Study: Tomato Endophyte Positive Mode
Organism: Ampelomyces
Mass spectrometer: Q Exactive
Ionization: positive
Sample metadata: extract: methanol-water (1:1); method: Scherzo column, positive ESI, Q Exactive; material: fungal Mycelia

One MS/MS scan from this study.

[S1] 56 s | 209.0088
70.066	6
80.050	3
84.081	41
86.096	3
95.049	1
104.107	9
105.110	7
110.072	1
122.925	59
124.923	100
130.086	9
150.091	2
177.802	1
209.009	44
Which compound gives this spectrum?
Unknown.
